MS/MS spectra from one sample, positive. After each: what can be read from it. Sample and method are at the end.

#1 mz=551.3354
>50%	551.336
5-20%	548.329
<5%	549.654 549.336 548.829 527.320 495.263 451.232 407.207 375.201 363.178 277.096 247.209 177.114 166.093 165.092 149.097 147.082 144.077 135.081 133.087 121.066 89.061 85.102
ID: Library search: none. No formula scored well. Small ions: 89.061 C4H9O2+, 85.102 C6H13+. RT = 7.0 min

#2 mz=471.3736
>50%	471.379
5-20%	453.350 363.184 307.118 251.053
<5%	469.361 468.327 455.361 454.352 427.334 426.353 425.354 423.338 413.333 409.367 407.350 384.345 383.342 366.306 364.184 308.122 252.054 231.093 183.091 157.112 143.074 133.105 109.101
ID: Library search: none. No formula scored well. Precursor loses CH3NO to 426.353. RT = 7.8 min

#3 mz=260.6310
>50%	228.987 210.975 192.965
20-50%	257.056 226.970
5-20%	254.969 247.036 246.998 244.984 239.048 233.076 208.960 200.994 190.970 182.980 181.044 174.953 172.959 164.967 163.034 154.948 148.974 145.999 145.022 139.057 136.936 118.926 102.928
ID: Reads as inorganic or metal-containing ion. RT = 7.5 min

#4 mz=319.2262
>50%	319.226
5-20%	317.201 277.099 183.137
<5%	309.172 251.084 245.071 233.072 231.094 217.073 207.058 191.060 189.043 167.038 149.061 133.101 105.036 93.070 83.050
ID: Ion formula C18H32NaO3+; adduct and structure open. Another ion of the same compound would help confirm this. RT = 7.0 min

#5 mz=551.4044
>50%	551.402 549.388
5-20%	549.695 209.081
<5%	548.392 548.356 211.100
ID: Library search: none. Formula candidates: C31H55N2O6+, score 0.11. RT = 9.1 min

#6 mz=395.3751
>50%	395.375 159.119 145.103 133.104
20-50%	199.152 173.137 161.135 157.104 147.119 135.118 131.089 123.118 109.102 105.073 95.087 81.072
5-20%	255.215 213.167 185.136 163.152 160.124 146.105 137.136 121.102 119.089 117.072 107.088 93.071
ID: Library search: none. No formula scored well. Small ions: 135.118 C10H15+, 123.118 C9H15+, 109.102 C8H13+, 95.087 C7H11+, 93.071 C7H9+. RT = 9.3 min

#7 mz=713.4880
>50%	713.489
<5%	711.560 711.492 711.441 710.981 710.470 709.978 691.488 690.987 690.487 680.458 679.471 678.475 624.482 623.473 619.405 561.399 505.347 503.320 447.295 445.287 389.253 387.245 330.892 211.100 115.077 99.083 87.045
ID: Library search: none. No formula scored well. Small ions: 115.077 C6H11O2+, 87.045 C4H7O2+. RT = 9.3 min

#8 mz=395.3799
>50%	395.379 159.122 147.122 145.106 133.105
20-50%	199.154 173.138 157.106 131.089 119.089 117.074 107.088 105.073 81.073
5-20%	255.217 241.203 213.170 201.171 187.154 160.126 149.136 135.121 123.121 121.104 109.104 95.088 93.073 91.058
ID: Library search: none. No formula scored well. RT = 7.7 min

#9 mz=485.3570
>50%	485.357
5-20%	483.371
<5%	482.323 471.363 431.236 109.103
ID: Best ion formula, uncertain: C29H50NaO4+. Another ion of the same compound would help confirm this. RT = 8.2 min

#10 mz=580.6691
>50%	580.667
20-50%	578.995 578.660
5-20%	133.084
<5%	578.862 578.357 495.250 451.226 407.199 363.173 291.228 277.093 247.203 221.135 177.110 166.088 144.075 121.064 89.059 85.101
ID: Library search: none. No formula scored well. Small ions: 144.075 C5H10N3O2+, 89.059 C4H9O2+. RT = 6.8 min

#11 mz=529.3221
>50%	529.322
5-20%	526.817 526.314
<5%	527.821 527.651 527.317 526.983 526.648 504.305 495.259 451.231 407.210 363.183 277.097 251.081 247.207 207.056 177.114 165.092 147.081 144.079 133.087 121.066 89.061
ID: Best ion formula, uncertain: C26H51NaO7P+. Another ion of the same compound would help confirm this. RT = 7.0 min

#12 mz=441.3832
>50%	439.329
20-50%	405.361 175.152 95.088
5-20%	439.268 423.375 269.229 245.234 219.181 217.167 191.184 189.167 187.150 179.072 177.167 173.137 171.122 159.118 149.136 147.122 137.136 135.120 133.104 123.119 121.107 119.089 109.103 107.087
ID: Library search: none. No formula scored well. Precursor loses H2O to 423.375, 2 H2O to 405.361. Small ions: 109.103 C8H13+, 107.087 C8H11+. RT = 8.3 min

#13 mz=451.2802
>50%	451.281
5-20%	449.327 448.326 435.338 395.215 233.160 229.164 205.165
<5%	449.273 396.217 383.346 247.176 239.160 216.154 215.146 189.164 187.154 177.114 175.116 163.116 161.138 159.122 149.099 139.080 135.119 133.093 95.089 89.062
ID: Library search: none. No formula scored well. Precursor loses C4H8 to 395.215. Small ions: 89.062 C4H9O2+. RT = 7.8 min

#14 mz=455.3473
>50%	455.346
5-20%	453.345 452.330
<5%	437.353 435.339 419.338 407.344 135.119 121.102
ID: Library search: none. No formula scored well. Precursor loses HF to 435.339, CH4S to 407.344. Small ions: 121.102 C9H13+. RT = 8.4 min

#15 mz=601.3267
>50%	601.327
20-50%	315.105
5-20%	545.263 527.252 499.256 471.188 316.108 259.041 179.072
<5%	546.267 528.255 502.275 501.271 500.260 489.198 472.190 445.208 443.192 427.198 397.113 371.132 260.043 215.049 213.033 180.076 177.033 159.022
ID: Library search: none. Formula candidates: C30H49O12+, score 0.08. Precursor loses C4H8 to 545.263. RT = 8.2 min

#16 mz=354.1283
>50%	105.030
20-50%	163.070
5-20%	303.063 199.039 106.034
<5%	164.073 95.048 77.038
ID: Best ion formula, uncertain: C18H21NNaO5+. Another ion of the same compound would help confirm this. RT = 6.8 min.
Annotated peaks: 199.039: C12H7O3+ (loss of C6H14NNaO2); 105.030: C5H6NaO+

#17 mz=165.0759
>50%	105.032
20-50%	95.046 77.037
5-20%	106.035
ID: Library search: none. Formula candidates: C7H9N4O+, score 0.28. RT = 6.8 min

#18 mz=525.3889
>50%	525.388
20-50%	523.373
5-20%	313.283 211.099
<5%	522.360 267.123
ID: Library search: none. Formula candidates: C33H53N2OS+, score 0.19. RT = 8.5 min

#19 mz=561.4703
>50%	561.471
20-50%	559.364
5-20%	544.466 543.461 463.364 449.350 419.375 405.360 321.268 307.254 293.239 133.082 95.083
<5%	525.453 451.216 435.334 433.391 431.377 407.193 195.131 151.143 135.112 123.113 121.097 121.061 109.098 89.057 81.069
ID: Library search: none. No formula scored well. Precursor loses H2O to 543.461, 2 H2O to 525.453. RT = 6.8 min

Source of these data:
MS platform: impact
Sample: method: C18 RP-UHPLC, positive mode, Bruker Maxis Impact; run type: blank
Title: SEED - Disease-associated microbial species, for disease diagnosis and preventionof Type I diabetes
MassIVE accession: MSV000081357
